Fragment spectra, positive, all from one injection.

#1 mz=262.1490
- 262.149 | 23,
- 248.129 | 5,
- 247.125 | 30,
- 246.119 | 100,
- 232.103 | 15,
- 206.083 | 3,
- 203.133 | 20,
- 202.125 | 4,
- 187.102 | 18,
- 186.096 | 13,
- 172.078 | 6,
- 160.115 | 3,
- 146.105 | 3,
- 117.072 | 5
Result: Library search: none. Formula candidates: C12H24NO3S+ (39% of fragment height). RT = 162 s

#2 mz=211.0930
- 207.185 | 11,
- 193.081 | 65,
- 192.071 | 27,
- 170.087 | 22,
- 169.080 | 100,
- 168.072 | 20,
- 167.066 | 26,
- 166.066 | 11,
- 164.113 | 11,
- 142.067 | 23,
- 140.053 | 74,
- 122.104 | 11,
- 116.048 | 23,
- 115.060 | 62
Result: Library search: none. Formula: undetermined. Mass differences fit H2O to 193.081. RT = 153 s

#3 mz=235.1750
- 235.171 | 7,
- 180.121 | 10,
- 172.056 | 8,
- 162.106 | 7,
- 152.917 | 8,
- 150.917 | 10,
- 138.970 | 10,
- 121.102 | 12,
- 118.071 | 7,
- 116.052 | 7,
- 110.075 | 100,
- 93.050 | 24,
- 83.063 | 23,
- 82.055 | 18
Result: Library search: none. Formula: undetermined. RT = 163 s

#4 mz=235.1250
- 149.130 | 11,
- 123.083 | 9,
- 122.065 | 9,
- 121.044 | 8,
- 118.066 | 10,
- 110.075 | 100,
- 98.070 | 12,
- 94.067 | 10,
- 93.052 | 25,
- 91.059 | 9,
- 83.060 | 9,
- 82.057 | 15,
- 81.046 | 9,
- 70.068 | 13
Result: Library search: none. Formula: undetermined. Small ions: 149.130 C6H17N2O2+, 83.060 C4H7N2+. RT = 120 s

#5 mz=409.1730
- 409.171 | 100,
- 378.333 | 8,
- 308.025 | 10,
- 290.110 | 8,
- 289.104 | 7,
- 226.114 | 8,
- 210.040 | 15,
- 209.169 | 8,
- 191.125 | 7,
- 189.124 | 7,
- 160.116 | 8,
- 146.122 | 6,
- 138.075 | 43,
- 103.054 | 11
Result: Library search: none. Formula: undetermined. Small ions: 103.054 C8H7+. RT = 147 s

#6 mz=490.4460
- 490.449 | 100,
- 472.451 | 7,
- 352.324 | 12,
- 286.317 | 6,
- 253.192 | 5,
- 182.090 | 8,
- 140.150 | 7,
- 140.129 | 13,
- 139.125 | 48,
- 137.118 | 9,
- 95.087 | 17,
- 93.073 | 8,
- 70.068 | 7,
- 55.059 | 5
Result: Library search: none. Formula: undetermined. Small ions: 95.087 C7H11+. RT = 130 s

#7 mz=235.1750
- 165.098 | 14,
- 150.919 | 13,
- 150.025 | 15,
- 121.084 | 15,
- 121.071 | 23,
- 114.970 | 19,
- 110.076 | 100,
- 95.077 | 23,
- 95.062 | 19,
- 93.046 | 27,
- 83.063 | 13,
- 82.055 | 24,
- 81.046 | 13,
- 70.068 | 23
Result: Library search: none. Formula: undetermined. RT = 164 s

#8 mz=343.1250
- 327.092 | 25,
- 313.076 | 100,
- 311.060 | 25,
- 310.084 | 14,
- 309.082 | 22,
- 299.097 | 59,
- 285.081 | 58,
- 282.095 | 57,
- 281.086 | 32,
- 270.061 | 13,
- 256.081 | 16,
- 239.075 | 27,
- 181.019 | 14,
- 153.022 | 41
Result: Likely metal adduct ion. RT = 158 s

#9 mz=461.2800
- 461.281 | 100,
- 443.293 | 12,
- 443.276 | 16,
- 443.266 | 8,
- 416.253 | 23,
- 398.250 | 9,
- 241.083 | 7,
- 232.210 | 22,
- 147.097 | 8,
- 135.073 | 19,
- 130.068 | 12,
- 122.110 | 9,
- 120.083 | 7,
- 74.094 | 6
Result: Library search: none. Formula: undetermined. RT = 160 s

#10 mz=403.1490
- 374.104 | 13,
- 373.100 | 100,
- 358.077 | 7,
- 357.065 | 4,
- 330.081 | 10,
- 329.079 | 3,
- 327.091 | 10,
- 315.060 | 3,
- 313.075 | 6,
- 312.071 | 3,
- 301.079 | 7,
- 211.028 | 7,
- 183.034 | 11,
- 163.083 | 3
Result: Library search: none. Formula candidates: C24H20FN2O3+ (70% of fragment height). RT = 153 s

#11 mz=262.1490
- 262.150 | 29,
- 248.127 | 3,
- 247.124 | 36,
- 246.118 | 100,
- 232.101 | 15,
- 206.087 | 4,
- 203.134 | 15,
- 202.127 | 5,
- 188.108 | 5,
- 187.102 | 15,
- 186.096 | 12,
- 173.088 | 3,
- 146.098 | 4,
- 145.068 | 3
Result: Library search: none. Formula candidates: C12H24NO3S+ (71% of fragment height). The first would be C12H23NO3S as [M+H]+. Under C12H24NO3S+: peaks explained: 246.118 C11H20NO3S+, 232.101 C10H18NO3S+, 202.127 C10H20NOS+, 186.096 C9H16NOS+. RT = 165 s

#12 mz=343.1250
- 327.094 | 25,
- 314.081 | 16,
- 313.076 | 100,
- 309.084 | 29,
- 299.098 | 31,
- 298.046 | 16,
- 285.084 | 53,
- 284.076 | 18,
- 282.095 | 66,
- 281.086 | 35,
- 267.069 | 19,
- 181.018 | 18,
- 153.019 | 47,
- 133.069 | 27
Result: Likely metal adduct ion. RT = 159 s

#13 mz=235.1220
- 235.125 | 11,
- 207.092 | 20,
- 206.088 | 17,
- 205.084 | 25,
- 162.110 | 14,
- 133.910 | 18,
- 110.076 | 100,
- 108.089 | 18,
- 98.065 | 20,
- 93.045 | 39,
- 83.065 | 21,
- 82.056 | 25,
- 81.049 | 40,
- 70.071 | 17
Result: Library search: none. Formula: undetermined. Small ions: 93.045 C5H5N2+. RT = 139 s

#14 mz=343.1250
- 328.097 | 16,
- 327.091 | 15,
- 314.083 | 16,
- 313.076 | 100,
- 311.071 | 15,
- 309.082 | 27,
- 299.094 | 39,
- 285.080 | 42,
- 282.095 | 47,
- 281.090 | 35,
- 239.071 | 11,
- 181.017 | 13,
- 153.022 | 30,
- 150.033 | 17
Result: Likely metal adduct ion. RT = 159 s

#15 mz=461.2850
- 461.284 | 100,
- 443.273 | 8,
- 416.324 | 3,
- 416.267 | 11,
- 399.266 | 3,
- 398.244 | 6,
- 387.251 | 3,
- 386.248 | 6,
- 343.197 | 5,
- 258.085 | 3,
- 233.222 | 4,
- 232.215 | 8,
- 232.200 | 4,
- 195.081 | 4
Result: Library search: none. Formula: undetermined. Mass differences fit H2O to 443.273. RT = 166 s

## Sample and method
Source: Burkholderia glumae
Acquired on: Xevo G2 Q-Tof
Preparation in this study: Extracts from agar cultures analysed by LC-MS on a Xevo G2 Q-Tof, centroid data; three injections per sample.
Study design: Bacillus velezensis was grown alone and in co-culture with the pathogens Burkholderia glumae, Gaeumannomyces graminis and Rhizoctonia solani on LB or PDA. Extracts from monocultures, co-culture zones and interaction zones were compared with medium blanks to study metabolites produced during antagonism.
Study: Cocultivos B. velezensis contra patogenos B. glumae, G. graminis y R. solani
